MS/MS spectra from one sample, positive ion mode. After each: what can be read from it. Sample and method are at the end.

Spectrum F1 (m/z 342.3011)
81.070	2 <C6H9+>
88.074	5
93.070	2 <C7H9+>
94.063	2
97.102	3 <C7H13+>
109.098	2
120.090	2
135.112	2
251.234	1
252.276	2
268.261	4
280.263	17 <C18H34NO+>
281.270	5
298.274	26 <C18H36NO2+>
299.284	5
313.180	3
313.697	1
324.291	3
325.295	2
340.278	2
340.359	4
342.300	100 <C20H40NO3+ (precursor)>
Call: Ion C20H40NO3+, likely [M+H]+ of C20H39NO3; structure open. RT = 417 s

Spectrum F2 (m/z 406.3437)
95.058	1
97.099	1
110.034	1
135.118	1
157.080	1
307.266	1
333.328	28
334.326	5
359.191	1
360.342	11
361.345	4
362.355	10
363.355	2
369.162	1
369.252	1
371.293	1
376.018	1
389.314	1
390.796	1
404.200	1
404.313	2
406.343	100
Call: Ion formula C24H44N3O2+; adduct and structure open. This scan alone may not settle the call. RT = 422 s

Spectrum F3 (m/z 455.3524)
95.084	18
119.085	11 <C9H11+>
121.102	11 <C9H13+>
135.116	22 <C10H15+>
145.101	14 <C11H13+>
161.133	16 <C12H17+>
173.132	12 <C13H17+>
189.164	12 <C14H21+>
193.158	19 <C13H21O+>
199.148	9 <C15H19+>
207.174	13 <C14H23O+>
215.179	10 <C16H23+>
219.172	12
243.175	12
261.184	32 <C17H25O2+>
271.208	10
289.218	11
301.215	10 <C20H29O2+>
419.335	17
437.342	61 <C30H45O2+>
438.348	12
455.351	100 <C30H47O3+ (precursor)>
Call: Ion C30H47O3+, likely [M+H]+ of C30H46O3; structure open. Class: Prenol lipids. RT = 425 s

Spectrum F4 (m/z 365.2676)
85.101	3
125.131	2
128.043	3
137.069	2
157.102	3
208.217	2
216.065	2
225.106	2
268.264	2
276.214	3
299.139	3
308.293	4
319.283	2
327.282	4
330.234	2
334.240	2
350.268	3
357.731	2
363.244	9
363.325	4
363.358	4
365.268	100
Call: Ion formula probably C20H38NaO4+. Another ion of the same compound would help confirm this. RT = 426 s

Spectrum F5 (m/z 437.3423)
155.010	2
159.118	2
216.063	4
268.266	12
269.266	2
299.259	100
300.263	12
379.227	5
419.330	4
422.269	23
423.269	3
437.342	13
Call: Ion formula probably C30H45O2+. Another ion of the same compound would help confirm this. Much of the strong signal is not assigned to this ion. RT = 427 s

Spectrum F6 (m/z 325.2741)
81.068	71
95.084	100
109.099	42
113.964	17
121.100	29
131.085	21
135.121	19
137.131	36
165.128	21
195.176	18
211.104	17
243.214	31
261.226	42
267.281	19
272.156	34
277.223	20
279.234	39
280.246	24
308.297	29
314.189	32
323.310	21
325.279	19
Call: Ion formula probably C20H37O3+. Much of the strong signal is not assigned to this ion. RT = 428 s

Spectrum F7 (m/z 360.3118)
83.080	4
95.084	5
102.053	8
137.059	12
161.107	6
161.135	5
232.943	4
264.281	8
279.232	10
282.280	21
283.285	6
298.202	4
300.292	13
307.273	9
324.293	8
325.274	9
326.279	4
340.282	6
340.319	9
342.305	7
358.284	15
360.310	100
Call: Ion formula probably C20H42NO4+. RT = 428 s

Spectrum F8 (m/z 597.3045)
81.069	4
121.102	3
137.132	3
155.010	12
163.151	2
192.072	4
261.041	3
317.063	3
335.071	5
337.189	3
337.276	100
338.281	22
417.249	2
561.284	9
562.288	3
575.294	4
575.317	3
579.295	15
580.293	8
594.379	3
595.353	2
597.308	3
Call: Ion formula probably C27H50O12P+. This scan alone may not settle the call. RT = 429 s

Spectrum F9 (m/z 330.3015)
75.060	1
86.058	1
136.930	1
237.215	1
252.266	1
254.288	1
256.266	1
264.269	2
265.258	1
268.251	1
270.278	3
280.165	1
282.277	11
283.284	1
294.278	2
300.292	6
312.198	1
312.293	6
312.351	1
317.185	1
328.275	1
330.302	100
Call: Ion formula C19H40NO3+; adduct and structure open. RT = 431 s

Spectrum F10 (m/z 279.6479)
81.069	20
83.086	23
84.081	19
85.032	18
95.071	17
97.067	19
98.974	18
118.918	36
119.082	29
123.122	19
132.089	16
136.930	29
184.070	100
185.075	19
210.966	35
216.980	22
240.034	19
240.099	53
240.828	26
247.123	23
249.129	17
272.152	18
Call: Unknown. RT = 431 s

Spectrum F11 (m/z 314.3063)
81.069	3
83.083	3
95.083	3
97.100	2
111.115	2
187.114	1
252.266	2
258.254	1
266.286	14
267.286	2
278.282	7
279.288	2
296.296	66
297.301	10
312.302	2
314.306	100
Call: Ion formula C19H40NO2+; adduct and structure open. This scan alone may not settle the call. RT = 432 s

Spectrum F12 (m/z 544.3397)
86.094	3
125.000	7 <C2H6O4P+>
146.981	5
184.074	100 <C5H15NO4P+>
185.079	6
337.272	3
483.255	2
542.322	14
544.340	55 <C28H51NO7P+ (precursor)>
Call: A weak lead: LPC 20:4, C28H50NO7P, [M+H]+. RT = 432 s

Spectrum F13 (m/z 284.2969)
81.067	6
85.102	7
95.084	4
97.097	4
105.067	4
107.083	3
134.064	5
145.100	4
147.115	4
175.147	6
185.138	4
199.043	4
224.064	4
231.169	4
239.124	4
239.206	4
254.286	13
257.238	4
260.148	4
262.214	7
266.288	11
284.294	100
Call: Ion formula probably C18H38NO+. This scan alone may not settle the call. RT = 433 s

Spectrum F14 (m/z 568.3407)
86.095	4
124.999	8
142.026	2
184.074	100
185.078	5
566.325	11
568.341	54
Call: Ion formula C30H51NO7P+; adduct and structure open. This scan alone may not settle the call. RT = 433 s

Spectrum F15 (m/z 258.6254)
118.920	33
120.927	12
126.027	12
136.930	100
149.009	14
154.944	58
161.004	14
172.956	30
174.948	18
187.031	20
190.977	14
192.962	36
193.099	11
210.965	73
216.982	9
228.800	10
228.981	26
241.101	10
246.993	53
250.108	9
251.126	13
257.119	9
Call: Likely inorganic or metal-containing ion. RT = 436 s

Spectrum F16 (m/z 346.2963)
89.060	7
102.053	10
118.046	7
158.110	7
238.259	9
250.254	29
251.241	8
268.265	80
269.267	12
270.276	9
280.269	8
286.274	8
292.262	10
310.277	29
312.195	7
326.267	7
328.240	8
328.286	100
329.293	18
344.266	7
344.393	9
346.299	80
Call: Losses from the precursor: 3 H2O to 292.262. Fragments with one fitting formula: 89.060 C4H9O2+. RT = 436 s

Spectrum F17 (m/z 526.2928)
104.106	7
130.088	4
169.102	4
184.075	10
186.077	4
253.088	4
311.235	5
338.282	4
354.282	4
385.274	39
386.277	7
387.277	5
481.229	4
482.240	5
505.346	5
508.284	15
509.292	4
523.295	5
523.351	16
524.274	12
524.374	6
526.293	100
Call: Ion formula C27H45NO7P+; adduct and structure open. This scan alone may not settle the call. RT = 438 s

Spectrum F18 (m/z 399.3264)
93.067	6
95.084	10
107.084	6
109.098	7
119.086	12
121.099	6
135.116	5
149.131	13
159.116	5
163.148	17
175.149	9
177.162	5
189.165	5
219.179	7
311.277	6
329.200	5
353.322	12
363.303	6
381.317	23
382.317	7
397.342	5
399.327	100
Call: Ion formula probably C27H43O2+. RT = 440 s

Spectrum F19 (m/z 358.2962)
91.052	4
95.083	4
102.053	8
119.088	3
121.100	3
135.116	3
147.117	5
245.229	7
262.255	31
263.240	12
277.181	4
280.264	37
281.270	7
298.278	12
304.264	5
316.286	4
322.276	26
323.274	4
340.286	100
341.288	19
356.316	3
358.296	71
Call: Ion formula probably C20H40NO4+. This scan alone may not settle the call. RT = 441 s

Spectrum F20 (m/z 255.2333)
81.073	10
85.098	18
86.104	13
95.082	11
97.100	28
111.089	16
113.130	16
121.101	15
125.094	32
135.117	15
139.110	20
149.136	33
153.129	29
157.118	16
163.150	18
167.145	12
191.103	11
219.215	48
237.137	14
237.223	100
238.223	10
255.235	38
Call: Ion formula C16H31O2+; adduct and structure open. RT = 441 s

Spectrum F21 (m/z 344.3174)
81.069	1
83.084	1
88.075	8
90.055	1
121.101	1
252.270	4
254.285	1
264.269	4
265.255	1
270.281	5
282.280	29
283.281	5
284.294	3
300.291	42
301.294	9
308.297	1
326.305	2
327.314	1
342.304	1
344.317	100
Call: Ion formula C20H42NO3+; adduct and structure open. This scan alone may not settle the call. RT = 443 s

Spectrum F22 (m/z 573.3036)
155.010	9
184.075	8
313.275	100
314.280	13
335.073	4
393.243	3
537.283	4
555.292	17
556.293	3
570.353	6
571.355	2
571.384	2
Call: Ion formula probably C25H50O12P+. This scan alone may not settle the call. RT = 445 s

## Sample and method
Source: Mus musculus
Mass spectrometer: maXis
Preparation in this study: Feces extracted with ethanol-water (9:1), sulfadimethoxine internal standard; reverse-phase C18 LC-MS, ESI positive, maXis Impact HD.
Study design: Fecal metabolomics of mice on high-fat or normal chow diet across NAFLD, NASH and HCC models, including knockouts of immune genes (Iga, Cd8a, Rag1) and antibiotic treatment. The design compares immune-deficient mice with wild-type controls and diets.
Material: feces
Strain: C57Bl/6
Genotype: Iga knockout
Treatment: normal chow diet
Time: 6 months
Method: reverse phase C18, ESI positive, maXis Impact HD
Antibiotics: none
Extract: ethanol-water (9:1)
Health: no IgA
Data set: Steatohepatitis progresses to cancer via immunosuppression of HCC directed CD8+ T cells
